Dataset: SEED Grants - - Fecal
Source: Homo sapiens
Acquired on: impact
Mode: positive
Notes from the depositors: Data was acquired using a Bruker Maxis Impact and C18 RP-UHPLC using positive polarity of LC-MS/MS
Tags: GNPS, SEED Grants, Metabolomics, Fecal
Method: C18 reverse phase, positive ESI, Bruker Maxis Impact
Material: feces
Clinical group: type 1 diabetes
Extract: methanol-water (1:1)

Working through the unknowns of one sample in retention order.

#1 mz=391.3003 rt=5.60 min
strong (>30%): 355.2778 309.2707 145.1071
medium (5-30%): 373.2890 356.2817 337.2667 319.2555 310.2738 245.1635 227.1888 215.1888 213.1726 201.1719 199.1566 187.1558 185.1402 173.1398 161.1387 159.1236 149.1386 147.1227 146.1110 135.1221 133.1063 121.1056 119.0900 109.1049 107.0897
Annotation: Neutral losses: 2 H2O to 355.2778, 3 H2O to 337.2667. Small ions: 149.1386 C5H17N4O+.

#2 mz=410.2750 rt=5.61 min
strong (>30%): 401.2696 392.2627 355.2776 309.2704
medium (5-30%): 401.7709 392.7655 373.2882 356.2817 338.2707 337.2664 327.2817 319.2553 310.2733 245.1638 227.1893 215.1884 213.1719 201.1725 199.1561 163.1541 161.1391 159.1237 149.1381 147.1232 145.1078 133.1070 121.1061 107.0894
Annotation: Neutral losses: H2O to 392.2627. Small ions: 163.1541 C6H19N4O+, 149.1381 C5H17N4O+.

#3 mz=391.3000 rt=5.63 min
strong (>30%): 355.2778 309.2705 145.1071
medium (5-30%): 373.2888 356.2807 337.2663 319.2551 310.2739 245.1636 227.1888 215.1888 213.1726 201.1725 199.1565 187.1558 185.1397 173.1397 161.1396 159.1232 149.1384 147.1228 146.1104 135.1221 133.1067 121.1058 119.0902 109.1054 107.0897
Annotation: Neutral losses: 2 H2O to 355.2778, 3 H2O to 337.2663. Small ions: 161.1396 C6H17N4O+, 149.1384 C5H17N4O+.

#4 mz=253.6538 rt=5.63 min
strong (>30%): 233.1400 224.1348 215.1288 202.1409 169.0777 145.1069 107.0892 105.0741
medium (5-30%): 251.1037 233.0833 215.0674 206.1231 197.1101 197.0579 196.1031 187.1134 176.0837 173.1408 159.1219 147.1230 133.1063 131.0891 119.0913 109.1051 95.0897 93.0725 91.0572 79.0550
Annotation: No confident match or formula.

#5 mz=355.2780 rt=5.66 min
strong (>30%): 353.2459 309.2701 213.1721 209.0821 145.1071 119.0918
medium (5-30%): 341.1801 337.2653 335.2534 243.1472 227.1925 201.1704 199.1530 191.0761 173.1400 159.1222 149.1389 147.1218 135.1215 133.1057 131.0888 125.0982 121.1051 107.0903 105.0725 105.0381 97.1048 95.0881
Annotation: Neutral losses: H2O to 337.2653, CH2O2 to 309.2701. Small ions: 149.1389 C5H17N4O+, 125.0982 C8H13O+.

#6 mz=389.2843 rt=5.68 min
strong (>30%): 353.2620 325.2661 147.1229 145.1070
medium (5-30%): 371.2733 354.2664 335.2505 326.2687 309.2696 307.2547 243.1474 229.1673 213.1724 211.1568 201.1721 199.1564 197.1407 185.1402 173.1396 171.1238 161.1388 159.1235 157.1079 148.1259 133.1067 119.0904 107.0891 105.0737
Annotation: Neutral losses: H2O to 371.2733, 2 H2O to 353.2620, 3 H2O to 335.2505, CH2O2 + H2O to 325.2661.

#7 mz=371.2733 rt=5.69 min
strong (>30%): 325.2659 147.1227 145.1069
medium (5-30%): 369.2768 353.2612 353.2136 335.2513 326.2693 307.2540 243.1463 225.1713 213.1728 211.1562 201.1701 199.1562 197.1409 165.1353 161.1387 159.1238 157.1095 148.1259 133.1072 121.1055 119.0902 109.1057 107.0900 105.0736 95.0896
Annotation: Neutral losses: H2O to 353.2612, 2 H2O to 335.2513, CH2O2 to 325.2659.

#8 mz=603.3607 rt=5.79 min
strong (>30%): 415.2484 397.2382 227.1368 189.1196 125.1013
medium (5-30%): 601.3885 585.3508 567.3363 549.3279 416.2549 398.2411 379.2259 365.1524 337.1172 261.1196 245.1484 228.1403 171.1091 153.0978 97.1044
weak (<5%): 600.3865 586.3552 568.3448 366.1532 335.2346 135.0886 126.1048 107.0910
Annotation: Neutral losses: H2O to 585.3508, 2 H2O to 567.3363.

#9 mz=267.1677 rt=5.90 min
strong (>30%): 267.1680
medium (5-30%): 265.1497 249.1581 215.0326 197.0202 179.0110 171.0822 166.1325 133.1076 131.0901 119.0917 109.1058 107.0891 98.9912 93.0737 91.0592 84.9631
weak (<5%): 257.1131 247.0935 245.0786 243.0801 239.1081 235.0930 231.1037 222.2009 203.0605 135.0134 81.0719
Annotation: Neutral losses: H2O to 249.1581. Small ions: 81.0719 C6H9+.

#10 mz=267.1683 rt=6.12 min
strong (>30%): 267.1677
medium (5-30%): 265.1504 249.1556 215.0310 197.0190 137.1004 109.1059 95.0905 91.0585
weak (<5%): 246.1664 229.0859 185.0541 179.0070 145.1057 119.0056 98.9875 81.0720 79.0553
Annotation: Neutral losses: H2O to 249.1556. Small ions: 79.0553 C6H7+.

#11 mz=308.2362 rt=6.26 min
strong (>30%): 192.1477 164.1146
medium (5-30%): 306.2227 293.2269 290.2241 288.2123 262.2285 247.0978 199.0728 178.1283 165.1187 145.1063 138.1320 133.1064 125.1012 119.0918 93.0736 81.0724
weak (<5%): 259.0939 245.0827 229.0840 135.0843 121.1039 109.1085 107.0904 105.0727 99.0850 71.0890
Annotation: Neutral losses: H2O to 290.2241, CH2O2 to 262.2285.

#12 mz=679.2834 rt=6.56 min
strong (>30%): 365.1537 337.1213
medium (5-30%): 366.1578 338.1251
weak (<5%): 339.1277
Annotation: Tentative formulas, best first: C30H47O17+ 0.38.

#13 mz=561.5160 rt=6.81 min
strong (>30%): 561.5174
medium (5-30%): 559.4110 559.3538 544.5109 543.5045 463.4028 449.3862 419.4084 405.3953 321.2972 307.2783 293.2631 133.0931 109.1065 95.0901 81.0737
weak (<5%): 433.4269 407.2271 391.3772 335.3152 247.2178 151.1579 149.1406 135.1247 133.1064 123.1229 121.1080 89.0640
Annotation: Neutral losses: H2O to 543.5045. Small ions: 149.1406 C5H17N4O+.

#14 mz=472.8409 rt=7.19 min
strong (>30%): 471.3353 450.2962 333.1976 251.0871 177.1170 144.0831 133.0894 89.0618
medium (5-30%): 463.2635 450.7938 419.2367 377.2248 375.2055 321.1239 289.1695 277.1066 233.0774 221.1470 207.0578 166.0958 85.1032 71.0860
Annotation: Small ions: 89.0618 C4H9O2+, 85.1032 C6H13+, 71.0860 C5H11+. Possible markers: 89.0618 (polyethylene glycol unit).

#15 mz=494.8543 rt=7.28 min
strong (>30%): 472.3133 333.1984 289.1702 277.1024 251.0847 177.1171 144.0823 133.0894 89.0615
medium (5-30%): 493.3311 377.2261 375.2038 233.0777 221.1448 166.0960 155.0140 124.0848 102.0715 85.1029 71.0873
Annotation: Small ions: 89.0615 C4H9O2+, 85.1029 C6H13+, 71.0873 C5H11+. Possible markers: 89.0615 (polyethylene glycol unit).

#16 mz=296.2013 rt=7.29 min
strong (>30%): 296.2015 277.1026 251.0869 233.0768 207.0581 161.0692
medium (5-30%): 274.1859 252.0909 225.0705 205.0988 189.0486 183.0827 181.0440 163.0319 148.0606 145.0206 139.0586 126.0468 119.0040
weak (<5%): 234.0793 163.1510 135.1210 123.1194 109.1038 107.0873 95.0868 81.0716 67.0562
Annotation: Small ions: 107.0873 C8H11+, 95.0868 C7H11+, 81.0716 C6H9+, 67.0562 C5H7+.

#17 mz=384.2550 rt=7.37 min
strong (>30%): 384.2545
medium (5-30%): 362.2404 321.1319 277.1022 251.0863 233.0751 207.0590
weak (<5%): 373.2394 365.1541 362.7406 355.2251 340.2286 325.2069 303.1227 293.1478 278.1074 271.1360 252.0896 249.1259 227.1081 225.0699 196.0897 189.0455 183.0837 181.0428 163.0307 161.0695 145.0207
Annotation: Reads as calcium adduct ion (CaC16H39N3O3Na+). Confidence 0.54.

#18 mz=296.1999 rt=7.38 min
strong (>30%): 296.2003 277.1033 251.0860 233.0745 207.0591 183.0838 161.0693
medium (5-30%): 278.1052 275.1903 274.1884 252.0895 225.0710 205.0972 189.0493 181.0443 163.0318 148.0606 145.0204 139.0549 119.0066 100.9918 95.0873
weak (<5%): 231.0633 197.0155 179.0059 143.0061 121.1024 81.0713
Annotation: Small ions: 121.1024 C9H13+, 95.0873 C7H11+, 81.0713 C6H9+.

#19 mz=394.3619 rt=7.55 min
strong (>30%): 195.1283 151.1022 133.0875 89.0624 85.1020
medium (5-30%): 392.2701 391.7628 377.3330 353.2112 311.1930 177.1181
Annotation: Neutral losses: NH3 to 377.3330. Small ions: 85.1020 C6H13+.
